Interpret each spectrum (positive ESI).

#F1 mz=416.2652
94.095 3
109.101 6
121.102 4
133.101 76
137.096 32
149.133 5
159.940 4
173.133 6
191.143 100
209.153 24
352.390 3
Likely formula C21H34O7 ([M+NH4]+, ion C21H38NO7+). (p = 0.74). Observed at 289 s.
Assigned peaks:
m/z 209.153 C13H21O2+
m/z 191.143 C13H19O+
m/z 173.133 C13H17+
m/z 149.133 C11H17+
m/z 137.096 C9H13O+
m/z 133.101 C10H13+
m/z 109.101 C8H13+

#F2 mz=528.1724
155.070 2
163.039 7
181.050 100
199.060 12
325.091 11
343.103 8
Tentatively COc1cc(C(=O)O)ccc1OC1OC(COC(=O)c2cc(OC)c(O)c(OC)c2)C(O)C(O)C1O or a related isomer (C23H26O13, [M+NH4]+). Likely class: Tannins. (p = 0.52). Observed at 273 s.
Structure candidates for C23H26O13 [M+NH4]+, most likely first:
COc1cc(C(=O)O)ccc1OC1OC(COC(=O)c2cc(OC)c(O)c(OC)c2)C(O)C(O)C1O: 0.21
COc1cc(C(=O)O)ccc1OC1OC(CO)C(O)C(O)C1OC(=O)c1cc(OC)c(O)c(OC)c1: 0.06
not listed: 0.73
Assigned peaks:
m/z 343.103 C15H19O9+ (C8H11NO4 lost)
m/z 325.091 C15H17O8+
m/z 199.060 C9H11O5+
m/z 181.050 C9H9O4+
m/z 163.039 C9H7O3+

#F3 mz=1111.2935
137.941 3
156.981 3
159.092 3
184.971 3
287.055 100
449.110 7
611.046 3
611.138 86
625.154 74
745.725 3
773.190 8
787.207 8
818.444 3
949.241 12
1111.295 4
Tentatively YGM 4B, COc1cc(-c2[o+]c3cc(O)cc(OC4OC(CO)C(O)C(O)C4O)c3cc2OC2OC(COC(=O)C=Cc3ccc(O)c(O)c3)C(O)C(O)C2OC2OC(COC(=O)C=Cc3ccc(O)c(O)c3)C(O)C(O)C2O)ccc1O or a related isomer (C52H55O27, [M]+). Likely class: Flavonoids. (p = 0.52). Observed at 234 s.
Assigned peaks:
m/z 1111.295 C52H55O27+ precursor
m/z 949.241 C46H45O22+ (C6H10O5 lost)
m/z 787.207 C37H39O19+
m/z 773.190 C36H37O19+
m/z 625.154 C31H29O14+
m/z 449.110 C21H21O11+
m/z 287.055 C15H11O6+

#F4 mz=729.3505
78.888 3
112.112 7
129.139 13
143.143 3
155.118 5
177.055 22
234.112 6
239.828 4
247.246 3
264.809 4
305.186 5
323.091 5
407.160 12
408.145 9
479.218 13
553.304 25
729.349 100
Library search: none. No confident formula. Low-mass fragments fit 129.139 C7H17N2+, 112.112 C7H14N+. Observed at 279 s.

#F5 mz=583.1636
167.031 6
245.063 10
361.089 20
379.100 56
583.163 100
Tentatively COc1cc(C=CC(=O)OC2C(O)C(CO)OC2(CO)OC2OC(COC(C)=O)C(O)C(O)C2O)ccc1O or a related isomer (C24H32O15, [M+Na]+). Likely class: Cinnamic acids and derivatives. (p = 0.52). Observed at 243 s.
Structure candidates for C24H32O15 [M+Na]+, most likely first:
COc1cc(C=CC(=O)OC2C(O)C(CO)OC2(CO)OC2OC(COC(C)=O)C(O)C(O)C2O)ccc1O: 0.18
COc1cc(C=CC(=O)OCC2OC(CO)(OC3OC(COC(C)=O)C(O)C(O)C3O)C(O)C2O)ccc1O: 0.09
COc1cc(C=CC(=O)OC2C(O)C(CO)OC2(CO)OC2OC(CO)C(O)C(O)C2OC(C)=O)ccc1O (in silico): 0.06
not listed: 0.67
Assigned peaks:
m/z 583.163 C24H32NaO15+ precursor
m/z 379.100 C16H20NaO9+
m/z 361.089 C16H18NaO8+
m/z 245.063 C8H14NaO7+
m/z 167.031 C6H8NaO4+

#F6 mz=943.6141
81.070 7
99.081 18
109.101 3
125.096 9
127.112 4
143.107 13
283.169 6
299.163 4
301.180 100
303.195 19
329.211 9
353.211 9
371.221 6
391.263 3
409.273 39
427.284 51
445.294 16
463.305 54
Tentative composition C54H87O13+. Another ion of the same compound would help confirm this. (p = 0.83). Observed at 263 s.
Assigned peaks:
m/z 463.305 C27H43O6+
m/z 445.294 C27H41O5+
m/z 427.284 C27H39O4+
m/z 409.273 C27H37O3+
m/z 371.221 C23H31O4+
m/z 353.211 C23H29O3+
m/z 329.211 C21H29O3+
m/z 303.195 C19H27O3+
m/z 301.180 C19H25O3+
m/z 283.169 C19H23O2+
m/z 143.107 C8H15O2+
m/z 125.096 C8H13O+
m/z 99.081 C6H11O+
m/z 81.070 C6H9+

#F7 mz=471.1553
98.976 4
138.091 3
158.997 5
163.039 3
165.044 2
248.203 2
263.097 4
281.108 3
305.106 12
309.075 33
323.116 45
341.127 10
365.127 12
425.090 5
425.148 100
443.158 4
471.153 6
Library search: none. Ranked ion formulas (unconfirmed): C19H27N4O8S+, score 0.21. Observed at 237 s.

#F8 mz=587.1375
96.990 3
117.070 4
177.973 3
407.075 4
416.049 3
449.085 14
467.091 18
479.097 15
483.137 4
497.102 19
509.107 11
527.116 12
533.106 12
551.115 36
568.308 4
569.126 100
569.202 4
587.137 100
Tentatively Schaftoside, O=c1cc(-c2ccc(O)cc2)oc2c(C3OCC(O)C(O)C3O)c(O)c(C3OC(CO)C(O)C(O)C3O)c(O)c12 (C26H28O14, [M+Na]+). (p = 0.61). Observed at 241 s.
Structure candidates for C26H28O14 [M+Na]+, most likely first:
Schaftoside, O=c1cc(-c2ccc(O)cc2)oc2c(C3OCC(O)C(O)C3O)c(O)c(C3OC(CO)C(O)C(O)C3O)c(O)c12: 0.61
Isoschaftoside, O=c1cc(-c2ccc(O)cc2)oc2c(C3OC(CO)C(O)C(O)C3O)c(O)c(C3OCC(O)C(O)C3O)c(O)c12: 0.11
COc1ccc(-c2cc(=O)c3c(O)c(C4OCC(O)C(O)C4O)c(O)c(C4OCC(O)C(O)C4O)c3o2)cc1O: 0.03
not listed: 0.25
Assigned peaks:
m/z 587.137 C26H28NaO14+ precursor
m/z 569.126 C26H26NaO13+ (H2O lost)
m/z 527.116 C24H24NaO12+ (C2H4O2 lost)

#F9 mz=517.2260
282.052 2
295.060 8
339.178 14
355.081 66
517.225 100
The ion is C22H38NaO12+. Another ion of the same compound would help confirm this. Observed at 279 s.

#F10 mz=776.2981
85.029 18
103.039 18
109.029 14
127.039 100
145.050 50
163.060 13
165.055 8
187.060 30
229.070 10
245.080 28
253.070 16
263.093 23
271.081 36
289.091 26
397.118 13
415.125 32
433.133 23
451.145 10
Likely formula C34H46O19 ([M+NH4]+, ion C34H50NO19+). (p = 0.82). Observed at 247 s.
Assigned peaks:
m/z 451.145 C18H27O13+
m/z 433.133 C18H25O12+
m/z 415.125 C18H23O11+
m/z 397.118 C11H25O15+
m/z 289.091 C12H17O8+
m/z 271.081 C12H15O7+
m/z 263.093 C14H15O5+
m/z 253.070 C12H13O6+
m/z 245.080 C14H13O4+
m/z 229.070 C10H13O6+
m/z 187.060 C8H11O5+
m/z 165.055 C9H9O3+
m/z 163.060 C6H11O5+
m/z 145.050 C6H9O4+
m/z 127.039 C6H7O3+
m/z 109.029 C6H5O2+
m/z 103.039 C4H7O3+
m/z 85.029 C4H5O2+

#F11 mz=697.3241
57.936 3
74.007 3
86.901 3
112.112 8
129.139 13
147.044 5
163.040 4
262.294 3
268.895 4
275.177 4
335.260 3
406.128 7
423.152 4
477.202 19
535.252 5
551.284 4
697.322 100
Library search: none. No confident formula. Low-mass fragments fit 129.139 C7H17N2+, 112.112 C7H14N+. Observed at 274 s.

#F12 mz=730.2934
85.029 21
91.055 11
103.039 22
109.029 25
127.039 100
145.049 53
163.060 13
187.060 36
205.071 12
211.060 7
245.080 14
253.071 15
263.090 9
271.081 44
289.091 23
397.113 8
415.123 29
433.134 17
Likely formula C33H44O17 ([M+NH4]+, ion C33H48NO17+). (p = 0.82). Observed at 284 s.
Assigned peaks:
m/z 433.134 C18H25O12+
m/z 415.123 C18H23O11+
m/z 397.113 C18H21O10+
m/z 289.091 C12H17O8+
m/z 271.081 C12H15O7+
m/z 253.071 C12H13O6+
m/z 245.080 C14H13O4+
m/z 211.060 C10H11O5+
m/z 205.071 C8H13O6+
m/z 187.060 C8H11O5+
m/z 163.060 C6H11O5+
m/z 145.049 C6H9O4+
m/z 127.039 C6H7O3+
m/z 109.029 C6H5O2+
m/z 103.039 C4H7O3+
m/z 91.055 C7H7+
m/z 85.029 C4H5O2+

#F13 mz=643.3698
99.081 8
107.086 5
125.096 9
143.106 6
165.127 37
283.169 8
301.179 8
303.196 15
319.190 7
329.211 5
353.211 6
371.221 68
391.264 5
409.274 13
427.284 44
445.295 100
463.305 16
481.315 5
Tentatively CC(C)(O)CCC(O)C(C)(OC1OC(CO)C(O)C(O)C1O)C1CCC2(O)C3=CC(=O)C4CC(O)C(O)CC4(C)C3CCC12C or a related isomer (C33H54O12, [M+H]+). Likely class: Steroids and steroid derivatives. (p = 0.52). Observed at 249 s.
Structure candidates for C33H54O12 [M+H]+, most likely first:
CC(C)(CCC(O)C(C)(O)C1CCC2(O)C3=CC(=O)C4CC(O)C(O)CC4(C)C3CCC12C)OC1OC(CO)C(O)C(O)C1O: 0.04
CC(C)(O)CCC(O)C(C)(OC1OC(CO)C(O)C(O)C1O)C1CCC2(O)C3=CC(=O)C4CC(O)C(O)CC4(C)C3CCC12C: 0.03
CC(C)(O)CCC(OC1OC(CO)C(O)C(O)C1O)C(C)(O)C1CCC2(O)C3=CC(=O)C4CC(O)C(O)CC4(C)C3CCC12C: 0.03
not listed: 0.90
Assigned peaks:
m/z 481.315 C27H45O7+ (C6H10O5 lost)
m/z 463.305 C27H43O6+ (C6H12O6 lost)
m/z 445.295 C27H41O5+ (C6H14O7 lost)
m/z 353.211 C23H29O3+
m/z 329.211 C21H29O3+
m/z 319.190 C19H27O4+
m/z 303.196 C19H27O3+
m/z 301.179 C19H25O3+
m/z 283.169 C19H23O2+
m/z 165.127 C11H17O+
m/z 143.106 C8H15O2+
m/z 125.096 C8H13O+
m/z 107.086 C8H11+
m/z 99.081 C6H11O+

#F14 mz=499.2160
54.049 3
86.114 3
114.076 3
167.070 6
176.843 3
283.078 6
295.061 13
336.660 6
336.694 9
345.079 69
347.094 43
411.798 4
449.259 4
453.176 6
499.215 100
Tentative composition C24H35O11+. A better scan would help confirm this. Observed at 278 s.

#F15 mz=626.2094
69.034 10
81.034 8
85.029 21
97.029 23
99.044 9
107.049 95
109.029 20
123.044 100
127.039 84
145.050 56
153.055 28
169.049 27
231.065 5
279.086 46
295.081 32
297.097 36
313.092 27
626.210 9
Likely formula C28H32O15 ([M+NH4]+, ion C28H36NO15+). (p = 0.90). Observed at 273 s.
Assigned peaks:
m/z 626.210 C28H36NO15+ precursor
m/z 313.092 C14H17O8+
m/z 297.097 C14H17O7+
m/z 295.081 C14H15O7+
m/z 279.086 C14H15O6+
m/z 231.065 C13H11O4+
m/z 169.049 C8H9O4+
m/z 153.055 C8H9O3+
m/z 145.050 C6H9O4+
m/z 127.039 C6H7O3+
m/z 123.044 C7H7O2+
m/z 109.029 C6H5O2+
m/z 107.049 C7H7O+
m/z 99.044 C5H7O2+
m/z 97.029 C5H5O2+
m/z 85.029 C4H5O2+
m/z 81.034 C5H5O+
m/z 69.034 C4H5O+

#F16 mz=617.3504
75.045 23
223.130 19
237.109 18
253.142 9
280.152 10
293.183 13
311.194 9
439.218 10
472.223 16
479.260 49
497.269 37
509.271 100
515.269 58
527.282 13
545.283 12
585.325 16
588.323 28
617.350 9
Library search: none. No confident formula. Losses from the precursor: CH4O to 585.325. Low-mass fragments fit 75.045 C3H7O2+. Observed at 287 s.

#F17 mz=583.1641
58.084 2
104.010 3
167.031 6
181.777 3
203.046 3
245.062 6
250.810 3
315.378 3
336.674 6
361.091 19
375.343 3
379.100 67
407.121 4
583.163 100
Tentatively COc1cc(C=CC(=O)OC2C(O)C(CO)OC2(CO)OC2OC(COC(C)=O)C(O)C(O)C2O)ccc1O or a related isomer (C24H32O15, [M+Na]+). (p = 0.52). Observed at 222 s.
Structure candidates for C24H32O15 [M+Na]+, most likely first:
COc1cc(C=CC(=O)OC2C(O)C(CO)OC2(CO)OC2OC(COC(C)=O)C(O)C(O)C2O)ccc1O: 0.18
COc1cc(C=CC(=O)OCC2OC(CO)(OC3OC(COC(C)=O)C(O)C(O)C3O)C(O)C2O)ccc1O: 0.09
COc1cc(C=CC(=O)OC2C(O)C(CO)OC2(CO)OC2OC(CO)C(O)C(O)C2OC(C)=O)ccc1O (in silico): 0.06
not listed: 0.67
Assigned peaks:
m/z 583.163 C24H32NaO15+ precursor
m/z 407.121 C16H23O12+ (C8H9NaO3 lost)
m/z 379.100 C16H20NaO9+
m/z 245.062 C8H14NaO7+
m/z 203.046 C13H8NaO+
m/z 167.031 C6H8NaO4+

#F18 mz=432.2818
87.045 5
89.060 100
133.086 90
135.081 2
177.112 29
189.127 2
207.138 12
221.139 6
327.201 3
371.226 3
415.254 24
[M+NH4]+ of C18H38O10, probably Nonaethylene glycol, OCCOCCOCCOCCOCCOCCOCCOCCOCCO. (p = 0.88). Observed at 234 s.
Structure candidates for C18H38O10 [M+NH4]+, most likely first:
Nonaethylene glycol, OCCOCCOCCOCCOCCOCCOCCOCCOCCO: 0.88
not listed: 0.12
Assigned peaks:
m/z 415.254 C18H39O10+ (NH3 lost)
m/z 221.139 C10H21O5+ (*CCOCCOCCOCCOCCO)
m/z 207.138 C13H19O2+
m/z 177.112 C8H17O4+ (*CCOCCOCCOCCO)
m/z 133.086 C6H13O3+ (*CCOCCOCCO)
m/z 89.060 C4H9O2+ (*CCOCCO)
m/z 87.045 C4H7O2+

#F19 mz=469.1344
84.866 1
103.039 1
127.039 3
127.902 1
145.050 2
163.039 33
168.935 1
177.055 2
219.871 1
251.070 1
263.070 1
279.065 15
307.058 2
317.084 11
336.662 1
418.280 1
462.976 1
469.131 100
Tentative composition C19H26NaO12+. A better scan would help confirm this. (p = 0.55). Observed at 242 s.
Structure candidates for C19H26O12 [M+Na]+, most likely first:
Gaultherin, COC(=O)c1ccccc1OC1OC(COC2OCC(O)C(O)C2O)C(O)C(O)C1O: 0.16
Bungeiside D, CC(=O)c1ccc(OC2OC(COC3OCC(O)C(O)C3O)C(O)C(O)C2O)cc1O: 0.06
not listed: 0.78
Assigned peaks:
m/z 469.131 C19H26NaO12+ precursor
m/z 317.084 C11H18NaO9+ (C8H8O3 lost)
m/z 279.065 C17H11O4+ (C2H15NaO8 lost)
m/z 251.070 C16H11O3+
m/z 177.055 C10H9O3+
m/z 163.039 C9H7O3+
m/z 145.050 C6H9O4+
m/z 127.039 C6H7O3+
m/z 103.039 C4H7O3+

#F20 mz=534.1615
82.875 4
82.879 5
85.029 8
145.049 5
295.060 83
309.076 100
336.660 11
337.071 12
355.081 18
Tentative composition C25H28NO12+. (p = 0.87). Observed at 260 s.
Assigned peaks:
m/z 355.081 C19H15O7+ (C6H13NO5 lost)
m/z 337.071 C19H13O6+ (C6H15NO6 lost)
m/z 309.076 C18H13O5+
m/z 295.060 C17H11O5+
m/z 145.049 C6H9O4+
m/z 85.029 C4H5O2+

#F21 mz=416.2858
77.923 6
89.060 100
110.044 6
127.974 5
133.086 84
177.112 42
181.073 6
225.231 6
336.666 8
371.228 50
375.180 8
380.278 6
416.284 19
Likely formula C18H38O9 ([M+NH4]+, ion C18H42NO9+). Likely class: Organooxygen compounds. (p = 0.81). Observed at 226 s.
Structure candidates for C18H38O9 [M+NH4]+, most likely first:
3,6,9,12,15,18,21,24-octaoxahexacosan-1-ol, CCOCCOCCOCCOCCOCCOCCOCCOCCO: 0.41
not listed: 0.59
Assigned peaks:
m/z 416.284 C18H42NO9+ precursor
m/z 371.228 C16H35O9+ (C2H7N lost)
m/z 177.112 C8H17O4+
m/z 133.086 C6H13O3+
m/z 89.060 C4H9O2+

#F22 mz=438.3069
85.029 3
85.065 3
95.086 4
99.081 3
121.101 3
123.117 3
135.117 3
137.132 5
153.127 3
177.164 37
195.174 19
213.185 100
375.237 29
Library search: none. Ranked ion formulas (unconfirmed): C21H44NO8+, score 0.87. The first would be C21H40O8 as [M+NH4]+. Assuming C21H44NO8+: fragment formulas: 375.237 C19H35O7+, 213.185 C13H25O2+, 195.174 C13H23O+, 177.164 C13H21+, 137.132 C10H17+. Observed at 281 s.

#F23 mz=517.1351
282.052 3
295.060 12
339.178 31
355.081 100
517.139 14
Tentative composition C25H25O12+. (p = 0.51). Observed at 279 s.
Structure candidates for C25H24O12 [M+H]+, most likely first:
COC(=O)c1oc2cc(OC3OC(CO)C(O)C(O)C3O)ccc2c(=O)c1-c1ccc2c(c1)OCCO2: 0.20
COc1cc(-c2oc3cc(=O)cc4occc(c2OC2OC(CO)C(O)C(O)C2O)c43)cc(OC)c1O: 0.08
not listed: 0.72
Assigned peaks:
m/z 517.139 C25H25O12+ precursor
m/z 355.081 C19H15O7+ (C6H10O5 lost)
m/z 295.060 C17H11O5+

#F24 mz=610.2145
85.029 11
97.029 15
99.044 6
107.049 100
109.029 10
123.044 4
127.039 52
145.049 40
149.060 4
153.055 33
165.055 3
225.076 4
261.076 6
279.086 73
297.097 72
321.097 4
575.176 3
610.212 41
Tentative composition C28H36NO14+. (p = 0.70). Observed at 275 s.
Assigned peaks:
m/z 610.212 C28H36NO14+ precursor
m/z 297.097 C14H17O7+
m/z 279.086 C14H15O6+
m/z 261.076 C14H13O5+
m/z 153.055 C8H9O3+
m/z 149.060 C9H9O2+
m/z 145.049 C6H9O4+
m/z 127.039 C6H7O3+
m/z 109.029 C6H5O2+
m/z 107.049 C7H7O+
m/z 99.044 C5H7O2+
m/z 97.029 C5H5O2+
m/z 85.029 C4H5O2+

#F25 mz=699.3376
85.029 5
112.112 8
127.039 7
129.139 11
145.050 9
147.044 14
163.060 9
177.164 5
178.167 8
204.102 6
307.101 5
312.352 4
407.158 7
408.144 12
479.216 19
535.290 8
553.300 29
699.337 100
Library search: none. No confident formula. Low-mass fragments fit 129.139 C7H17N2+, 127.039 C6H7O3+, 112.112 C7H14N+. Observed at 277 s.

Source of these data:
Organism or sample type: Cochliostema odoratissimum
Instrument: Orbitrap Fusion
Study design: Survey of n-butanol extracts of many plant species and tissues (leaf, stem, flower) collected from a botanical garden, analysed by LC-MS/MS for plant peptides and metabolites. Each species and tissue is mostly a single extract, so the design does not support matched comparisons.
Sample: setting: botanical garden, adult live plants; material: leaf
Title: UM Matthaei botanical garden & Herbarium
